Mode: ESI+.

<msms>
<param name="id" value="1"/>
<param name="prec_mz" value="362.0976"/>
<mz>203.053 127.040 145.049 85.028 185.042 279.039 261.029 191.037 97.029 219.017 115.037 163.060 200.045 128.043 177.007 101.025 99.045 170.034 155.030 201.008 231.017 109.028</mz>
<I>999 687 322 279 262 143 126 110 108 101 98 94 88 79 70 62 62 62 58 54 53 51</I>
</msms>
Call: Candidate ion formulas, none certain: C16H16N3O7+ 0.45. It comes off at 0.5 min.

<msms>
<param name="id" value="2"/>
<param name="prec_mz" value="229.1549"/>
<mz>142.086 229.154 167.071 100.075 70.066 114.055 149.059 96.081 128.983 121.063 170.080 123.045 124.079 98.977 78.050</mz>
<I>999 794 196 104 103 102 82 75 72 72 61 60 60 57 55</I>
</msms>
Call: Composition C11H21N2O3+; not identified further. This scan alone may not settle the call. (p = 0.97). It comes off at 0.5 min.
Possible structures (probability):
- Tmap, CC(C(=O)N1CCCC1C(=O)[O-])[N+](C)(C)C as [M]+ (0.30)
- C[N+](C)(C)CCC(=O)N1CCCC1C(=O)O as [M]+ (in silico) (0.03)
- none of these (0.67)

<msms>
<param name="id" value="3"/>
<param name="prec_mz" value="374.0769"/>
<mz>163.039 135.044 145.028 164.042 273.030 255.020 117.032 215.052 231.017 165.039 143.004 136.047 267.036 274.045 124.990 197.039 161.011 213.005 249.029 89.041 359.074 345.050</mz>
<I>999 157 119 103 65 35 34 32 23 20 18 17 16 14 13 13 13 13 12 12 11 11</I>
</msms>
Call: Not annotated. It comes off at 2.2 min.

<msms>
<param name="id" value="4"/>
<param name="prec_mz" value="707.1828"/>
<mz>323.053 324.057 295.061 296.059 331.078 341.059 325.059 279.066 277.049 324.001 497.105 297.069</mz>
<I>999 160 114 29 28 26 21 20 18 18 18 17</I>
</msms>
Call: Main product ions: 323.053 C18H11O6+, 295.061 C17H11O5+. Tentative composition C32H35O18+. (p = 0.80). It comes off at 3.4 min.

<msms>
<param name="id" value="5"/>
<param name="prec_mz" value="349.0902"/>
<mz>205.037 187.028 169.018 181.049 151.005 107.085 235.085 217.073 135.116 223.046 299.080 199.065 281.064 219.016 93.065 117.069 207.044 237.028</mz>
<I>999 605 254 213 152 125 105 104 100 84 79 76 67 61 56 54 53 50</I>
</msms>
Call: Composition C17H17O8+; not identified further. This scan alone may not settle the call. Some main peaks are unassigned, so the spectrum may be mixed. It comes off at 3.6 min.

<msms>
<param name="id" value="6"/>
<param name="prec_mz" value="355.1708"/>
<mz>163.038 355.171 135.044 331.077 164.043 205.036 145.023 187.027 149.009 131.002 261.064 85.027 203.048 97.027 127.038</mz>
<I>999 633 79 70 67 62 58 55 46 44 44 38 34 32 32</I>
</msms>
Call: C16H28NaO7+; most likely C16H28O7 as [M+Na]+. No structure assigned. This scan alone may not settle the call. (p = 0.84). It comes off at 3.7 min.

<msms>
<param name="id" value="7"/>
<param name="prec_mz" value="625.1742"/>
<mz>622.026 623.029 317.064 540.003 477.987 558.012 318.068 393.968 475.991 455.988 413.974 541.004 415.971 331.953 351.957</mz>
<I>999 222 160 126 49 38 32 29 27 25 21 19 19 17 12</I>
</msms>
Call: Composition C28H33O16+; not identified further. Some main peaks are unassigned, so the spectrum may be mixed. It comes off at 4.0 min.

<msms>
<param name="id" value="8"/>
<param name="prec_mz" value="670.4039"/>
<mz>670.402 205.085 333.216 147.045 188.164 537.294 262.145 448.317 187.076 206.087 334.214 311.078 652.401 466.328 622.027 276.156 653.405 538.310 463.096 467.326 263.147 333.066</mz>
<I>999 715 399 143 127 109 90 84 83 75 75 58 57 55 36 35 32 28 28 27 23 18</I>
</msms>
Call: Main product ions: 333.216 C19H29N2O3+, 205.085 C12H13O3+, 147.045 C9H7O2+. Tentative composition C37H56N3O8+. (p = 0.59). It comes off at 4.4 min.

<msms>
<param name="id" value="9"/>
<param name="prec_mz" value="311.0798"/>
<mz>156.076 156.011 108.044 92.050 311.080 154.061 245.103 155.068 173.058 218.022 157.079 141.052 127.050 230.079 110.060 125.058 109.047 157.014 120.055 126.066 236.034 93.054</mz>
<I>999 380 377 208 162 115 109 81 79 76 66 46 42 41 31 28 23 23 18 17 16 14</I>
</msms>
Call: Likely Sulfadimethoxine, COc1cc(NS(=O)(=O)c2ccc(N)cc2)nc(OC)n1 (C12H14N4O4S, [M+H]+). (p = 0.79). It comes off at 4.4 min.
Possible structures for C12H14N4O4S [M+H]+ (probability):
- Sulfadimethoxine, COc1cc(NS(=O)(=O)c2ccc(N)cc2)nc(OC)n1 (0.79)
- sulphamoprine, COc1cc(OC)nc(NS(=O)(=O)c2ccc(N)cc2)n1 (0.09)
- Sulfadoxine, COc1ncnc(NS(=O)(=O)c2ccc(N)cc2)c1OC (0.05)
- none of these (0.07)

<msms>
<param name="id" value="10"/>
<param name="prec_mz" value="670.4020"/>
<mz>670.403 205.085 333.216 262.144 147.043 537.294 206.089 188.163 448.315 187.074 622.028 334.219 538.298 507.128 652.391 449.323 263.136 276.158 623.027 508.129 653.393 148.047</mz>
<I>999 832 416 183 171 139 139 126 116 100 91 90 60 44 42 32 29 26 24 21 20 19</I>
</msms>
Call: Tentative composition C37H56N3O8+. (p = 0.59). It comes off at 4.4 min.

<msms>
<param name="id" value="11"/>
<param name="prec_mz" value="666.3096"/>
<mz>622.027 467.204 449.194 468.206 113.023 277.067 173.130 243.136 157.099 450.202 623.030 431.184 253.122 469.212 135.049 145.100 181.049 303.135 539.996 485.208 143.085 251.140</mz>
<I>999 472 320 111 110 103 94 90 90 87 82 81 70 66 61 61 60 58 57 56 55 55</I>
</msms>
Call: Tentative composition C33H48NO13+. This scan alone may not settle the call. It comes off at 4.7 min.

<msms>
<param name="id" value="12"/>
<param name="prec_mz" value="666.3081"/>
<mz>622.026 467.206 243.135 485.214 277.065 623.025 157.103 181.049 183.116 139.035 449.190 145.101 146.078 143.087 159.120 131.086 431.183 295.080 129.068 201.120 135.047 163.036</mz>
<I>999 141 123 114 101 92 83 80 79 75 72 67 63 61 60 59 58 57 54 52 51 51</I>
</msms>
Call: Tentative composition C33H48NO13+. Some main peaks are unassigned, so the spectrum may be mixed. It comes off at 4.8 min.

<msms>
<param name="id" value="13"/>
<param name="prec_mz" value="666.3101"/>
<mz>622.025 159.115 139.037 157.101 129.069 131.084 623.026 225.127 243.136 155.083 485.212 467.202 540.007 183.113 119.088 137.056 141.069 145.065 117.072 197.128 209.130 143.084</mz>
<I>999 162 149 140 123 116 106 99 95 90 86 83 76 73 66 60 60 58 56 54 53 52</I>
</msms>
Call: Tentative composition C33H48NO13+. This scan alone may not settle the call. Some main peaks are unassigned, so the spectrum may be mixed. It comes off at 4.9 min.

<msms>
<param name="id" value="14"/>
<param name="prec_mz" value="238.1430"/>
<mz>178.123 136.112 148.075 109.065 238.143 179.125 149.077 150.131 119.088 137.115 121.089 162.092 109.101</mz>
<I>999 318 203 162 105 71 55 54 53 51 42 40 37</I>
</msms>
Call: Peaks explained: 178.123 C11H16NO+, 162.092 C10H12NO+, 148.075 C9H10NO+, 136.112 C9H14N+, 109.065 C7H9O+. C13H20NO3+; most likely C13H19NO3 as [M+H]+. No structure assigned. (p = 0.85). It comes off at 5.5 min.

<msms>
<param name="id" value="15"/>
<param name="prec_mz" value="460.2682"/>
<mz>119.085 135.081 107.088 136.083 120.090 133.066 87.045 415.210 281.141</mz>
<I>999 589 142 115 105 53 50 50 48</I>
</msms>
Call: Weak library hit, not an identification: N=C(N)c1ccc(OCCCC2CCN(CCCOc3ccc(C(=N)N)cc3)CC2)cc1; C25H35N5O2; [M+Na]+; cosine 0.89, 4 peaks. Low-mass fragments fit 87.045 C4H7O2+. It comes off at 6.3 min.

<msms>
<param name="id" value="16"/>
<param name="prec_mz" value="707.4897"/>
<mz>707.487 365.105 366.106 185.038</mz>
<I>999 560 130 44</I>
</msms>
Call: C35H72NaO12+; most likely C35H72O12 as [M+Na]+. No structure assigned. Another ion of the same compound would help confirm this. (p = 0.79). It comes off at 8.1 min.

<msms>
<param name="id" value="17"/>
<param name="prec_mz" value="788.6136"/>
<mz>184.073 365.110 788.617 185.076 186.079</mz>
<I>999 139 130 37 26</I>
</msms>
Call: Likely the lipid PC 36:1 (C44H86NO8P, [M+H]+). This scan alone may not settle the call. (p = 0.77). It comes off at 9.3 min.

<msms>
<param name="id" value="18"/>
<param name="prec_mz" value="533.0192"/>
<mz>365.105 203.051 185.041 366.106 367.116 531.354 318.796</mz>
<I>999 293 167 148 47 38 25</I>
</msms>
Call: Candidate ion formulas, none certain: C25H19BrNaO7+ 0.11. It comes off at 10.3 min.

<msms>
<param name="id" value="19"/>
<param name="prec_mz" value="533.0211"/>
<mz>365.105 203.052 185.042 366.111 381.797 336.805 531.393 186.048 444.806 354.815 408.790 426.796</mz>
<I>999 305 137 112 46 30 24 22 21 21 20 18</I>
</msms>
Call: Candidate ion formulas, none certain: C25H19BrNaO7+ 0.11. It comes off at 10.8 min.

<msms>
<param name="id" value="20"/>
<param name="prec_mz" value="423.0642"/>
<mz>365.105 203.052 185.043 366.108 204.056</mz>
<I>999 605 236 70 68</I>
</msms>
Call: Candidate ion formulas, none certain: C14H21ClNaO11+ 0.09. It comes off at 11.2 min.

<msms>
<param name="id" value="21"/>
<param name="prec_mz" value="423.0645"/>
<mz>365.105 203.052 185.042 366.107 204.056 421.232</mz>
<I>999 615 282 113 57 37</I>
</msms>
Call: Candidate ion formulas, none certain: C14H21ClNaO11+ 0.09. It comes off at 11.2 min.

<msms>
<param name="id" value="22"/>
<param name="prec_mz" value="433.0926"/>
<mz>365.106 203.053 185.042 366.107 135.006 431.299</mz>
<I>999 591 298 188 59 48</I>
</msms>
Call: Candidate ion formulas, none certain: C21H21O8S+ 0.23. It comes off at 11.6 min.

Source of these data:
Source given for the study: food metagenome
Mass spectrometer: maXis
Sample metadata: method: C18 reverse phase UHPLC, ESI positive, Bruker maXis impact HD; setting: solid material, frozen; material: Coconut_milk_liquid_expressed_from_grated_coconut_meat_water_added; extract: ethanol-water (19:1); food category: food_source_plant
Data set: GFOP - Food - Beverage - Data set 1
MassIVE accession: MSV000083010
